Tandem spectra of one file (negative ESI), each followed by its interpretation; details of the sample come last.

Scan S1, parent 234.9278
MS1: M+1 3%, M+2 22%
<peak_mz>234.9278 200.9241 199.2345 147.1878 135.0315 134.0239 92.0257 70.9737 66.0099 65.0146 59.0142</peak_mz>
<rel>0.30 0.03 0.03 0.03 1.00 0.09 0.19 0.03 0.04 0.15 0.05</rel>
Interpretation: No formula scored well. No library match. Observed at 2.8 min. Energy setting: 77.

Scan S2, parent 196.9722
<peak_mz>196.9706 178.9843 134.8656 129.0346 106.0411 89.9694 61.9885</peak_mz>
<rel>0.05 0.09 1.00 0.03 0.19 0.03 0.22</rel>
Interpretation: Reads as inorganic or metal-containing ion. The spectrum may be mixed. Observed at 3.1 min. Energy setting: 77.

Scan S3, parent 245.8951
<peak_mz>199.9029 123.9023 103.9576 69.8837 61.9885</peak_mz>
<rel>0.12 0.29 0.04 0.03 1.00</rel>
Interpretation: Reads as inorganic or metal-containing ion. Observed at 3.2 min. Energy setting: 77.

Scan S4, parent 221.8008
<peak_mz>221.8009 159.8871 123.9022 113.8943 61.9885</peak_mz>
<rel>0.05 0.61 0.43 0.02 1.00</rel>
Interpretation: Reads as inorganic or metal-containing ion. The spectrum may be mixed. Observed at 3.2 min. Energy setting: 77.

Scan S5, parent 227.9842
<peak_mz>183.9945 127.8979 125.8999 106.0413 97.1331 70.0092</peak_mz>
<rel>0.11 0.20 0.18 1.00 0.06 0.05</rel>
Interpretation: No formula scored well. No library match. The spectrum may be mixed. Observed at 3.5 min. Energy setting: 77.

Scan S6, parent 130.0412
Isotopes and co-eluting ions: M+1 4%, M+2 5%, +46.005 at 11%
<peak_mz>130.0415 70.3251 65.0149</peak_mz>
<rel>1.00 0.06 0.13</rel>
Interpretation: C7H4N3-; most likely C7H5N3 as [M-H]-. No structure assigned. A better scan would help confirm this. Observed at 3.7 min. Energy setting: 77.
Structure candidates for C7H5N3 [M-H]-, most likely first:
- pyrrolo[3,2-c]pyridin-2-imine, N=C1C=c2cnccc2=N1: 0.11
- 1,4,10-triazabicyclo[5.3.0]deca-2,3,5,7,9-pentaene, C1=Cn2nccc2C=CN=1: 0.03
- none of these: 0.86
Fragment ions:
- 65.0149 C3HN2- (loss of C4H3N)
- 130.0415 precursor

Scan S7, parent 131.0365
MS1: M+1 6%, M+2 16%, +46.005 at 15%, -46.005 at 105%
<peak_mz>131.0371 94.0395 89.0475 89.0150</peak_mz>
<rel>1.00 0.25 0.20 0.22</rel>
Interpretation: Ion formula probably C6H3N4-. Observed at 3.7 min. Energy setting: 77.

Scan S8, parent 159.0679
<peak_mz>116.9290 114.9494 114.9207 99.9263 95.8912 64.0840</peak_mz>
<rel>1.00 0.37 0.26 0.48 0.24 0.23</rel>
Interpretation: Reads as inorganic or metal-containing ion. The spectrum may be mixed. Observed at 3.7 min. Energy setting: 77.

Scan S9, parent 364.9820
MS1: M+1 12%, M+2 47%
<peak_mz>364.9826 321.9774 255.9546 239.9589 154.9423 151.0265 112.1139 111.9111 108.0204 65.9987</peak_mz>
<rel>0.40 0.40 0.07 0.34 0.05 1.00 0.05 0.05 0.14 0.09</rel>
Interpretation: Losses from the precursor: HNCO to 321.9774. No formula scored well. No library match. Observed at 3.8 min. Energy setting: 77.

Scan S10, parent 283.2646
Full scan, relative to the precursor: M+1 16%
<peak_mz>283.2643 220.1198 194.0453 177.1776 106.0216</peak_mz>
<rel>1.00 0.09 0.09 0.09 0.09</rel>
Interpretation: Ion formula C18H35O2-; adduct and structure open. Observed at 5.5 min. Energy setting: 77.

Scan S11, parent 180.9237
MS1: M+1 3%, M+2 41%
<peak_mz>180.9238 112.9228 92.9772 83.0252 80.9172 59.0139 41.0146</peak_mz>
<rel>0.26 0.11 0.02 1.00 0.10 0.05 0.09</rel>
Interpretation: No formula scored well. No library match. Observed at 6.0 min. Energy setting: 77.

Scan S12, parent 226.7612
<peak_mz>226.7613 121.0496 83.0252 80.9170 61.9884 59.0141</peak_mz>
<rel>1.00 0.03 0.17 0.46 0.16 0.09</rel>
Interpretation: No formula scored well. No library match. Observed at 6.1 min. Energy setting: 77.

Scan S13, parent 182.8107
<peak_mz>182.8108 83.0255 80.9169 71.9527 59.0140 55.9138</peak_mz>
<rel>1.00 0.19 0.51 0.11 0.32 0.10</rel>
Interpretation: No formula scored well. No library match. Observed at 6.2 min. Energy setting: 77.

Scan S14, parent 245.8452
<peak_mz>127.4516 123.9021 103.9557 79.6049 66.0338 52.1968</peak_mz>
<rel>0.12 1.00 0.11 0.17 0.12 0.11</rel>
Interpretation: Reads as inorganic or metal-containing ion. A better scan would help confirm this. Observed at 6.8 min. Energy setting: 77.

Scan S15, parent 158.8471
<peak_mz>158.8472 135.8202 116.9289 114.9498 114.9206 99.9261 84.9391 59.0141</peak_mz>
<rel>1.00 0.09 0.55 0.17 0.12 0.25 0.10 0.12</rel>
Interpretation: Reads as inorganic or metal-containing ion. Observed at 7.3 min. Energy setting: 77.

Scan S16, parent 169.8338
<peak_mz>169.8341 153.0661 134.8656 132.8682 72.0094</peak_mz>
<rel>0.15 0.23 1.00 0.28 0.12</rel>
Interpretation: Reads as inorganic or metal-containing ion. The spectrum may be mixed. Observed at 7.7 min. Energy setting: 77.

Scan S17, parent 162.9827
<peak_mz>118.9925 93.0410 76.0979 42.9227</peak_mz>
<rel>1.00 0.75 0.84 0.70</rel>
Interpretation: Likely PFPrA, O=C(O)C(F)(F)C(F)(F)F (C3HF5O2, [M-H]-). The spectrum may be mixed. Observed at 7.9 min. Energy setting: 77.

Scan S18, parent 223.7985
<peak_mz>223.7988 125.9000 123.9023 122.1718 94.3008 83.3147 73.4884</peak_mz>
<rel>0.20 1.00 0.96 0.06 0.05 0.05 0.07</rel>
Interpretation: Reads as inorganic or metal-containing ion. A better scan would help confirm this. Observed at 8.2 min. Energy setting: 77.

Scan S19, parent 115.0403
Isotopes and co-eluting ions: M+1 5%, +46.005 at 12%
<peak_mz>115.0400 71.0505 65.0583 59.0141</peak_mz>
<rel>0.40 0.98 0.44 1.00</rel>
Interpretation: C5H7O3-; most likely C5H8O3 as [M-H]-. No structure assigned. Observed at 8.3 min. Energy setting: 77.
Structure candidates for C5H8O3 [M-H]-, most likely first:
- 5-oxopentanoate, O=CCCCC(=O)O: 0.30
- 3-hydroxypent-3-enoic acid, CC=C(O)CC(=O)O: 0.08
- Ethyl pyruvate, CCOC(=O)C(C)=O: 0.06
- alpha-Ketoisovaleric acid, CC(C)C(=O)C(=O)O: 0.03
- 5-hydroxypent-4-enoic acid, O=C(O)CCC=CO (in silico): 0.03
- none of these: 0.50
Fragment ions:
- 59.0141 C2H3O2- (loss of C3H4O)
- 71.0505 C4H7O- (loss of CO2)
- 115.0400 precursor

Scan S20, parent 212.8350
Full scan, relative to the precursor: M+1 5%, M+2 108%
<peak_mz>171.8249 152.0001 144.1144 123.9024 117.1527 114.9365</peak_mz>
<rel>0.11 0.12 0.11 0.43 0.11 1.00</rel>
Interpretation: Reads as inorganic or metal-containing ion. Observed at 8.7 min. Energy setting: 77.

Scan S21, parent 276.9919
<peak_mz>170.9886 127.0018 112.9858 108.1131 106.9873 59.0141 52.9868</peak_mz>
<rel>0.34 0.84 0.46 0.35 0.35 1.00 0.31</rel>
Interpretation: Probably not a sample metabolite as such: magnesium adduct ion, MgC15H6O2Cl-. Observed at 8.9 min. Energy setting: 77.

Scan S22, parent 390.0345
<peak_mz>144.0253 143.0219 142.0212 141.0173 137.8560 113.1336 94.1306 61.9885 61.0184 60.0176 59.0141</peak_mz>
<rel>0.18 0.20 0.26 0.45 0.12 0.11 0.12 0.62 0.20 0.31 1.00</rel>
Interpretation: No formula scored well. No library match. Observed at 8.9 min. Energy setting: 77.

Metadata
Mass spectrometer: Thermo Orbitrap Exploris 240
Run type: pooled QC
Run details: material: Bacterial cells
Data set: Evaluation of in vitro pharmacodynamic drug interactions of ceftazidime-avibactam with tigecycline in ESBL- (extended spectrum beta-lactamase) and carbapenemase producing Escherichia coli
